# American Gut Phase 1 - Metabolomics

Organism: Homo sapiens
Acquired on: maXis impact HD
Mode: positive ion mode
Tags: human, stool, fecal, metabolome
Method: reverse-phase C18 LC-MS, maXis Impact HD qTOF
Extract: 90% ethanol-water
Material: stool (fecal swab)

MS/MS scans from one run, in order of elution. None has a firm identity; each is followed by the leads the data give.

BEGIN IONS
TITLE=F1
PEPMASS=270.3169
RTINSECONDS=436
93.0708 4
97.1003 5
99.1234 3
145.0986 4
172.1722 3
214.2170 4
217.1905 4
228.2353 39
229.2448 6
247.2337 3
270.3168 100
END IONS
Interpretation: Tentative composition C18H40N+. A better scan would help confirm this.

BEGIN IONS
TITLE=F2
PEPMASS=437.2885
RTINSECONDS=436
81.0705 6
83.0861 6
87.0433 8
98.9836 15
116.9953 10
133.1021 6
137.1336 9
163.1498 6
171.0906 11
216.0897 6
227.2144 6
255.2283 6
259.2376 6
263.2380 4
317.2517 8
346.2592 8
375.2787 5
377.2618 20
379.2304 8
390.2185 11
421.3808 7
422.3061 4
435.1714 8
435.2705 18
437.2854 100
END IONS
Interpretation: Tentative composition C23H42NaO6+. A better scan would help confirm this.

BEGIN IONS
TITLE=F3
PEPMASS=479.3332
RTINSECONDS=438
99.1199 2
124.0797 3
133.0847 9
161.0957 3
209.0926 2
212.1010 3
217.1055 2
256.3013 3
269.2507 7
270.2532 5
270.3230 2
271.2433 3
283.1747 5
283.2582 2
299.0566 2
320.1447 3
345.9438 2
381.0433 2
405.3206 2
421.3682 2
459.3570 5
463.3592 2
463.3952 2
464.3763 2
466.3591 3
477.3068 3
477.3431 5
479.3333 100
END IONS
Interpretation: Tentative composition C28H47O6+. A better scan would help confirm this.
